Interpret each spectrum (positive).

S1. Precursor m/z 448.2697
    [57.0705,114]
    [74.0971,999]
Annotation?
Formula candidates: C25H38NO6+ 0.70. Under C25H38NO6+: peaks explained: 74.0971 C4H12N+, 57.0705 C4H9+. RT = 7.6 min

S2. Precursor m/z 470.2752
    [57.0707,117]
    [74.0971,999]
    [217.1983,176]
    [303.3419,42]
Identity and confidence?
Formula candidates: C24H40NO8+ 0.31. Small ions: 74.0971 C4H12N+. RT = 7.6 min

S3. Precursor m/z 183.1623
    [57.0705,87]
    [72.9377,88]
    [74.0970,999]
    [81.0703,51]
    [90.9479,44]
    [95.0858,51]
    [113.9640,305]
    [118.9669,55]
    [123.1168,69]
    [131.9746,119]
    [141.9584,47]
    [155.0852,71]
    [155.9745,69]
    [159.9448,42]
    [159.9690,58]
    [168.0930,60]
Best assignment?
Small ions: 123.1168 C9H15+, 74.0970 C4H12N+. RT = 7.7 min

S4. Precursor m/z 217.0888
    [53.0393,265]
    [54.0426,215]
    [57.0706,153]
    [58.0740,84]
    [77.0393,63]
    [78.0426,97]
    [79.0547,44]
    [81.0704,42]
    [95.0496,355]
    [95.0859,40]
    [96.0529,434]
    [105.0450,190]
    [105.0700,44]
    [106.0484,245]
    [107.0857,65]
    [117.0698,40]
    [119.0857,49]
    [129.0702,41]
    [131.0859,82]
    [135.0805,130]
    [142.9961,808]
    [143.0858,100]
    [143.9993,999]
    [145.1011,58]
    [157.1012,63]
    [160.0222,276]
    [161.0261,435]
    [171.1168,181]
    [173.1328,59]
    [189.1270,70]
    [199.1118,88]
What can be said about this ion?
Likely magnesium adduct ion: MgC4H16N3O4Na+. Confidence 0.55. RT = 7.7 min

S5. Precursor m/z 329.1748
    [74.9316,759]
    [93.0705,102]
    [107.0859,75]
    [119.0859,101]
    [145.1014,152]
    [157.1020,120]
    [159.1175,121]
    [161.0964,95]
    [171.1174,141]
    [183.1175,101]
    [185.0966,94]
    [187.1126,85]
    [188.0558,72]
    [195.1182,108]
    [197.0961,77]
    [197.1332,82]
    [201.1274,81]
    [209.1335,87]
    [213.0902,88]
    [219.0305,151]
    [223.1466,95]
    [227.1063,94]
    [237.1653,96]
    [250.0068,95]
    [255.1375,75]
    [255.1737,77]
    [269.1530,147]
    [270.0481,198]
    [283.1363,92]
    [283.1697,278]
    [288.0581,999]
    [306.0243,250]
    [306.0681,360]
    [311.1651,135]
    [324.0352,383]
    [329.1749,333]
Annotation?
Best ion formula, uncertain: C20H25O4+. Some main peaks are unassigned, so the spectrum may be mixed. RT = 7.7 min

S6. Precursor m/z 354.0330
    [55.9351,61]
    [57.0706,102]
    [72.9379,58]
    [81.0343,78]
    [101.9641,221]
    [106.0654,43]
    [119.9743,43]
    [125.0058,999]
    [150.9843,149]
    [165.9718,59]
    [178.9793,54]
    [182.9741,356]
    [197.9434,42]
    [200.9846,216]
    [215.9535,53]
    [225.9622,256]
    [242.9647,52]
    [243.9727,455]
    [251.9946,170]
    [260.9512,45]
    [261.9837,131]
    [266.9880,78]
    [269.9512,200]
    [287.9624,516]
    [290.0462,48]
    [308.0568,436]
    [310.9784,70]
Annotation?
Likely inorganic or metal-containing ion. Confidence 0.80. RT = 7.7 min

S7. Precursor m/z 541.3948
    [57.0342,80] "C3H5O+"
    [59.0498,999] "C3H7O+"
    [61.0851,46]
    [74.0971,450]
    [117.0910,146] "C6H13O2+"
    [184.1691,56]
    [286.1763,60]
    [303.3170,87]
What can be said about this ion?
[M+H]+ of C27H56O10, probably PPG (9), CC(O)COC(C)COC(C)COC(C)COC(C)COC(C)COC(C)COC(C)COC(C)CO. Likely class: Organooxygen compounds. Confidence 0.71. RT = 7.7 min.
Candidates for C27H56O10 [M+H]+, with the chance of each: 0.71 PPG (9), CC(O)COC(C)COC(C)COC(C)COC(C)COC(C)COC(C)COC(C)COC(C)CO | 0.29 not listed

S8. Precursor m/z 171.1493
    [55.0550,92] "C4H7+"
    [69.0706,123] "C5H9+"
    [72.0451,855] "C3H6NO+ (loss of C6H13N)"
    [83.0861,307] "C6H11+ (loss of C3H8N2O)"
    [89.0715,999] "C3H9N2O+ (loss of C6H10)"
    [89.9405,185]
    [107.9508,112]
    [125.9613,101]
    [130.9665,151]
    [143.0862,80]
    [148.9772,511]
    [156.0936,135]
    [171.1497,903] "precursor"
Best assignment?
Likely formula C9H18N2O ([M+H]+, ion C9H19N2O+). Confidence 0.88. RT = 7.7 min.
Candidates for C9H18N2O [M+H]+, with the chance of each: 0.49 3-Cyclohexyl-1,1-dimethylurea, CN(C)C(=O)NC1CCCCC1 | 0.51 not listed

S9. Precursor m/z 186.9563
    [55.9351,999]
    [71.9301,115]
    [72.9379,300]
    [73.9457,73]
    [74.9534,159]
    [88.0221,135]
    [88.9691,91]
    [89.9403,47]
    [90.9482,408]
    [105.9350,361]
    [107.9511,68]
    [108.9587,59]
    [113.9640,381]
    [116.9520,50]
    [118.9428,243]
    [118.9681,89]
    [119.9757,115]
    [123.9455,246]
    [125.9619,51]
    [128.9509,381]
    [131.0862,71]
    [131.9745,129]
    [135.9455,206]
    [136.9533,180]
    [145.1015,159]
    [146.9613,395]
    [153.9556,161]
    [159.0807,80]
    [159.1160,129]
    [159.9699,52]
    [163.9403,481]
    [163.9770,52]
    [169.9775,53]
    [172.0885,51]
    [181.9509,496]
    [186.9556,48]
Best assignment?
Likely inorganic or metal-containing ion. Confidence 0.80. RT = 7.7 min

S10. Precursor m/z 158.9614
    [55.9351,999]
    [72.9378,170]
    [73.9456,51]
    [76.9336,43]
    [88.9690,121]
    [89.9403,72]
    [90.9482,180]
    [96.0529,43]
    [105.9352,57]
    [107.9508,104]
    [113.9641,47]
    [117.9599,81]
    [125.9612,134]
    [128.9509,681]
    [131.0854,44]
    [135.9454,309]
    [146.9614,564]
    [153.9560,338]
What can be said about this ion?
Likely inorganic or metal-containing ion. Confidence 0.80. RT = 7.8 min

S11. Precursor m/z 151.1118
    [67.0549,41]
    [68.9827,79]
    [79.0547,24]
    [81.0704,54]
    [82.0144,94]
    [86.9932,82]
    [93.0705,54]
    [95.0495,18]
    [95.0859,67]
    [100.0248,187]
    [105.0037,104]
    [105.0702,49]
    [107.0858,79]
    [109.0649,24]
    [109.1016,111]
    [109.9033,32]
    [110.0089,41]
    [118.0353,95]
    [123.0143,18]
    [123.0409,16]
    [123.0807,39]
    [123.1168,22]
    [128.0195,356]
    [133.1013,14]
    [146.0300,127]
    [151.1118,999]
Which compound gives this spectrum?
Composition C10H15O+; not identified further. RT = 7.8 min

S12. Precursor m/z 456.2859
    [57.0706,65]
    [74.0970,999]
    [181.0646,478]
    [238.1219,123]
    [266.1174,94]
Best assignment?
Small ions: 74.0970 C4H12N+, 57.0706 C4H9+. RT = 7.8 min

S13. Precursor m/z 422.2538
    [57.0705,120] "C4H9+"
    [74.0970,999] "C4H12N+"
    [217.8466,121]
What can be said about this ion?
Best ion formula, uncertain: C23H36NO6+. Confidence 0.84. RT = 7.8 min

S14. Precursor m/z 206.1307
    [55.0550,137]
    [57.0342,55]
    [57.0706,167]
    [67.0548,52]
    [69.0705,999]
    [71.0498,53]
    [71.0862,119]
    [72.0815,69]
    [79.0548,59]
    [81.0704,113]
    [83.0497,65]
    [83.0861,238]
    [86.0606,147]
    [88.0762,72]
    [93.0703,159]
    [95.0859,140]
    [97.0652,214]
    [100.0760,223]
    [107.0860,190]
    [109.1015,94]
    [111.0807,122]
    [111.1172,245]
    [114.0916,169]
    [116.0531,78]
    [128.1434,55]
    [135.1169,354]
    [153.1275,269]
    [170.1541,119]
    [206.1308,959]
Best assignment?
Losses from the precursor: HCl to 170.1541. Small ions: 170.1541 C10H20NO+, 153.1275 C10H17O+, 135.1169 C10H15+, 128.1434 C8H18N+, 114.0916 C6H12NO+, 111.1172 C8H15+, 111.0807 C7H11O+, 109.1015 C8H13+, 107.0860 C8H11+, 100.0760 C5H10NO+, 97.0652 C6H9O+, 95.0859 C7H11+, 93.0703 C7H9+, 88.0762 C4H10NO+, 86.0606 C4H8NO+, 83.0861 C6H11+, 83.0497 C5H7O+, 81.0704 C6H9+, 79.0548 C6H7+, 72.0815 C4H10N+, 71.0862 C5H11+, 71.0498 C4H7O+, 69.0705 C5H9+, 67.0548 C5H7+, 57.0706 C4H9+, 57.0342 C3H5O+. RT = 7.9 min

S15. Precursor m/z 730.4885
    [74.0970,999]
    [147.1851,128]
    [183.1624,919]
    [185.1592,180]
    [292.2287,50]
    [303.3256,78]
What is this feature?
Formula candidates: C42H68NO9+ 0.43. Small ions: 74.0970 C4H12N+. RT = 7.9 min

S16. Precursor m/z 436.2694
    [57.0706,115] "C4H9+"
    [74.0970,999] "C4H12N+"
Best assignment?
Best ion formula, uncertain: C24H38NO6+. Another ion of the same compound would help confirm this. Confidence 0.65. RT = 7.9 min

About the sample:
Source given for the study: environmental samples
Instrument: Q Exactive HF
Preparation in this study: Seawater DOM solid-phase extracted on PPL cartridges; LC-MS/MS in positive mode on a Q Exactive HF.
Extract: PPL solid-phase extraction
Material: seawater dissolved organic matter
Setting: incubation experiment E1
Method: LC-MS/MS positive mode, Q Exactive HF
Project: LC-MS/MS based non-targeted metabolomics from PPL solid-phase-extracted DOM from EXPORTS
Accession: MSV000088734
